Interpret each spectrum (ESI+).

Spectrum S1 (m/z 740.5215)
strong (>30%): 577.5223 599.5020 [C37H68NaO4+] 603.5349 697.4763 [C37H71NaO8P+ loss of C2H5N]
medium (5-30%): 193.1894 195.0015 198.9711 211.0516 233.2391 239.0572 248.2040 265.2538 299.0588 308.3002 341.1608 398.3927 425.2622 441.2338 467.3778 490.0558 549.4951 551.5023 553.5204 [C35H69O4+] 563.0854 578.5315 585.4792 589.4083 597.0812 600.5033 604.5385 677.4670 684.4871 698.4567 737.6545 738.7720 740.5137 [C39H76NNaO8P+ (precursor)]
Assignment: Probably PE 34:1, C39H76NO8P, as [M+Na]+. This ion alone may not settle the call. Estimated probability 0.87. tR 10.1 min.

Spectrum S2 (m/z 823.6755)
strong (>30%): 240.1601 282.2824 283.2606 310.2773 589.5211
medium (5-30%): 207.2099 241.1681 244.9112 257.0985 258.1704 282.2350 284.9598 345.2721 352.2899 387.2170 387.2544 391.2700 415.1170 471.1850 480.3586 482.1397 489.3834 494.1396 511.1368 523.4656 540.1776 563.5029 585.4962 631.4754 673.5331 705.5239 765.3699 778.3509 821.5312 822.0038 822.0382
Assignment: Tentative composition C48H91N2O8+. tR 10.1 min.

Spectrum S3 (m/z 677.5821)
strong (>30%): 349.2831 [C21H37N2O2+] 367.2968 [C21H39N2O3+] 368.2761 385.3048 [C21H41N2O4+] 395.3269 [C23H43N2O3+] 403.3177 [C21H43N2O5+]
medium (5-30%): 247.2385 [C13H31N2O2+] 268.2584 311.2607 [C22H33N+•] 321.2911 [C20H37N2O+] 331.2743 [C21H35N2O+] 339.3012 [C20H39N2O2+] 348.3296 350.2744 377.3191 378.3030 379.3070 [C23H41NO3+•] 385.3907 386.2870 396.3316 409.1671 411.3549 413.3394 417.3289 535.4702 [C34H63O4+] 536.4829 551.3250 559.4915 560.4787 [C36H64O4+•] 561.4567 576.5098 [C37H68O4+•] 645.5528 [C40H73N2O4+ loss of CH4O] 663.5558 674.5501 675.5454 677.5798 [C41H77N2O5+ (precursor)]
Assignment: [M+H]+ of C41H76N2O5; a weak lead is CCCCCC=CCC=CCCCCCCCCCC(=O)OC(CCCCCCCC)CCCCCCC(=O)NC(CCCN)C(=O)O or something close to it. A better scan would help confirm this. Estimated probability 0.51. tR 10.2 min.
Possible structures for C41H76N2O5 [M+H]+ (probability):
- 22% CCCCCC=CCC=CCCCCCCCCCC(=O)OC(CCCCCCCC)CCCCCCC(=O)NC(CCCN)C(=O)O
- 3% CCCCCC=CCC=CCCCCCCCCCC(=O)OC(CCCCCCC)CCCCCCCC(=O)NC(CCCN)C(=O)O (in silico)
- 75% none of these

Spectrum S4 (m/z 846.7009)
strong (>30%): 283.2635 [C18H35O2+] 309.2785 [C20H37O2+] 310.2813 808.0026
medium (5-30%): 221.1346 241.1656 279.0702 [C10H15O9+] 284.2647 308.2983 336.1938 [C22H26NO2+] 347.2573 [C22H35O3+] 545.2444 565.2470 603.5335 681.5740 717.4347 777.5679 809.0134 831.6340 843.6882 844.0262 845.1470 846.6946 [C48H96NO10+ (precursor)]
weak (<5%): 254.1678 268.2044 [C19H26N+] 372.3224 385.3044 419.2679 485.2979 549.4289 567.2988 617.5108 641.4680 659.5745 808.1385 843.5685
Assignment: Tentative composition C48H96NO10+. Estimated probability 0.76. tR 10.2 min.

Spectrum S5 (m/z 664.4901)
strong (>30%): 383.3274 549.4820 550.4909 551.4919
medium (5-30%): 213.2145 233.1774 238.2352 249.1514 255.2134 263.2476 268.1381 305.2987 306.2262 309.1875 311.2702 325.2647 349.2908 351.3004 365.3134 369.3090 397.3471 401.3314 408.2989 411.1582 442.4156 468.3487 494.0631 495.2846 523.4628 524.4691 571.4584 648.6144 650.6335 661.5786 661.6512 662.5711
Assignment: Tentative composition C35H71NO8P+. tR 10.2 min.

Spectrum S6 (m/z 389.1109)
strong (>30%): 223.0624 [C14H9NO2+•] 225.0421 [C13H7NO3+•] 299.0611 [C16H9F2N2O2+ loss of C4H7FO]
medium (5-30%): 191.0056 207.0321 209.0092 209.0281 225.7966 226.0490 [C13H8NO3+] 227.0313 [C11H6F3O2+] 230.0163 244.0530 267.0021 276.1063 281.0496 283.0362 [C17H6F3O+] 283.1489 285.0062 294.0644 301.0638 302.0588 355.0822 355.1373 387.2385 387.2738
weak (<5%): 208.0312
Assignment: Tentative composition C20H16F3N2O3+. Estimated probability 0.66. tR 10.5 min.

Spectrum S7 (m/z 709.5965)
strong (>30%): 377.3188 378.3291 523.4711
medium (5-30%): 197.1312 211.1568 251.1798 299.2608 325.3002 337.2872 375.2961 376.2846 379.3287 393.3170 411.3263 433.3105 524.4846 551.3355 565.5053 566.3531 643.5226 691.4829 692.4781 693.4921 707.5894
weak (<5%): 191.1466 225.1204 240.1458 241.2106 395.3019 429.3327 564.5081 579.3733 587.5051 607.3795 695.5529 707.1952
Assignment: Tentative composition C46H78NO4+. What was isolated is the M+1 isotope of that ion. Estimated probability 0.53. tR 10.5 min.

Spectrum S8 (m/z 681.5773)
strong (>30%): 349.2843 [C21H37N2O2+] 367.2951 [C21H39N2O3+] 368.2776 [C21H38NO4+] 385.3056 [C21H41N2O4+] 403.3160 [C21H43N2O5+] 681.5783 [C40H77N2O6+ (precursor)]
medium (5-30%): 235.2081 322.2678 331.2683 339.3018 [C20H39N2O2+] 340.3086 348.3209 350.2818 [C22H38O3+•] 363.3058 [C27H39+] 369.2839 386.3082 387.3087 397.3466 399.3241 404.3275 411.3625 645.5518 646.5501 663.5637 [C40H75N2O5+ loss of H2O] 664.5527 [C40H74NO6+ loss of NH3] 665.5554 679.6387
weak (<5%): 174.0766 [C7H12NO4+] 270.2479 279.2680 [C19H35O+] 340.2805 378.3020 379.3168 [C19H43N2O5+] 418.3397 452.3379 [C26H46NO5+] 679.5913
Assignment: C40H77N2O6+; most likely C40H76N2O6 as [M+H]+. No structure assigned. Class: Carboxylic acids and derivatives. Estimated probability 0.85. tR 10.5 min.

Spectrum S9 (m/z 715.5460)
strong (>30%): 195.0038 523.4691 524.4724 577.5206 713.4655
medium (5-30%): 177.1617 187.0733 [C8H7N6+] 225.0897 227.1105 253.1226 [C17H17O2+] 340.2939 345.1849 [C24H25O2+] 433.3134 [C19H41N6O5+] 525.4771 545.4592 563.4973 575.5001 578.5179 [C37H64N5+] 713.5491 715.5397 [C40H71N6O5+ (precursor)]
weak (<5%): 175.1562 193.1062 [C8H17O5+] 209.1416 226.2267 [C13H28N3+] 237.0807 251.2329 265.2505 299.0635 299.2578 [C18H35O3+] 355.0672 356.0635 383.2440 461.2067 571.4727 695.5731 713.6470
Assignment: Tentative composition C40H71N6O5+. The call may need more than this one scan. Estimated probability 0.55. tR 10.6 min.

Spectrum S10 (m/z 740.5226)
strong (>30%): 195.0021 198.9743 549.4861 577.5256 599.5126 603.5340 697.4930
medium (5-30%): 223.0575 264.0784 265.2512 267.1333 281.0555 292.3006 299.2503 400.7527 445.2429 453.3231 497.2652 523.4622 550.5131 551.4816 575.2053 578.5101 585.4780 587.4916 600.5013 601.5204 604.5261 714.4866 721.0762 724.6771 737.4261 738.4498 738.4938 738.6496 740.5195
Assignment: Tentative composition C41H75NO8P+. tR 10.6 min.

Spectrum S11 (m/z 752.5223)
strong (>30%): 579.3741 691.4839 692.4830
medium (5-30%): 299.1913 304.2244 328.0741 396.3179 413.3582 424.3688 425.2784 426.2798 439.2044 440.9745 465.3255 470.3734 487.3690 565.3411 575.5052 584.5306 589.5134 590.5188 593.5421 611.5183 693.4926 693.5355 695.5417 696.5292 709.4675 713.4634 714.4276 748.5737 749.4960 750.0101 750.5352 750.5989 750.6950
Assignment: Tentative composition C40H76NNaO8P+. This ion alone may not settle the call. tR 10.7 min.

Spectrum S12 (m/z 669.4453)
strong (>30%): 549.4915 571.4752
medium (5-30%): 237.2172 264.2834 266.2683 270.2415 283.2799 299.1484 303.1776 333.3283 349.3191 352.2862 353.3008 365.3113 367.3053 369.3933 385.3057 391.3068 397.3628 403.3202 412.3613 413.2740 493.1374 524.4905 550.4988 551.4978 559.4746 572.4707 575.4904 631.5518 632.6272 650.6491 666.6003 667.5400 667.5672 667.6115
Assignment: Tentative composition C35H67NaO8P+. This ion alone may not settle the call. Some main peaks are unassigned, so the spectrum may be mixed. tR 10.7 min.

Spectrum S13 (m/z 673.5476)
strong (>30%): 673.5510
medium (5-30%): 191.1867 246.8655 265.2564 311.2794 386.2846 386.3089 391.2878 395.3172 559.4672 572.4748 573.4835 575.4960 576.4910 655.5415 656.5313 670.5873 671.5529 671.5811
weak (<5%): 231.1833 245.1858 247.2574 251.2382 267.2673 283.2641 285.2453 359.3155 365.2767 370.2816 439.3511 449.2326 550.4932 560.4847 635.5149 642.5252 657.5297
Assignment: Ion formula C39H74N2NaO5+; adduct and structure open. This ion alone may not settle the call. tR 10.8 min.

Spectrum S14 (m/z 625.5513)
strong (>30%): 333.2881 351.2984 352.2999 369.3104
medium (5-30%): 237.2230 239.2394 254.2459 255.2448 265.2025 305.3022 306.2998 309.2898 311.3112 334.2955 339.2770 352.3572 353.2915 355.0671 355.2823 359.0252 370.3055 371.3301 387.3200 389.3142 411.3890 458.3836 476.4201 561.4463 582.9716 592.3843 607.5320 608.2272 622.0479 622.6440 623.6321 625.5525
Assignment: C37H73N2O5+; most likely C37H72N2O5 as [M+H]+. No structure assigned. tR 10.9 min.

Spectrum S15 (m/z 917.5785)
strong (>30%): 639.2814 [C36H39N4O7+] 640.2842 917.5788 [C56H77N4O7+ (precursor)]
medium (5-30%): 579.2605 [C34H35N4O5+] 580.2621 607.2618 608.2588 641.2917 799.5555 858.5644
weak (<5%): 552.2845 [C34H38N3O4+] 553.2787 [C33H37N4O4+] 565.2476 581.2642 638.2653 800.5588 886.5703
Assignment: Tentative composition C56H77N4O7+. Estimated probability 0.51. tR 11.1 min.
Possible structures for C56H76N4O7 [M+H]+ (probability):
- 16% C=Cc1c(C)c2cc3nc(c4c5nc(cc6[nH]c(cc1[nH]2)c(C)c6CC)C(C)=C5C(=O)OC4(OC)C(=O)OC)C(CCC(=O)OCC=C(C)CCCC(C)CCCC(C)CCCC(C)C)C3C
- 5% C=Cc1c2[nH]c(c1C)C=C1N=C(C(=C(O)C(=O)OC)C3=NC(=CC4=NC(=C2)C(C)=C4CC)C(C)=C3C(=O)OC)C(CCC(=O)OCC=C(C)CCCC(C)CCCC(C)CCCC(C)C)C1C
- 79% none of these

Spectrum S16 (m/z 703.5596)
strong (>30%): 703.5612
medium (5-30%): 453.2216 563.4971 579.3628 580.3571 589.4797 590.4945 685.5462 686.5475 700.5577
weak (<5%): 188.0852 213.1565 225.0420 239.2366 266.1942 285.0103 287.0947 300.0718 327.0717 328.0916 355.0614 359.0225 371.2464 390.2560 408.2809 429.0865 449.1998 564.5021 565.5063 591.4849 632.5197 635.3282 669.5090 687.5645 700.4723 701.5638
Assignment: Tentative composition C40H76N2NaO6+. This ion alone may not settle the call. tR 11.2 min.

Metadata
Acquired on: maXis
This injection: method: C18 reversed phase, ESI, maXis Q-TOF; run type: blank
Dataset: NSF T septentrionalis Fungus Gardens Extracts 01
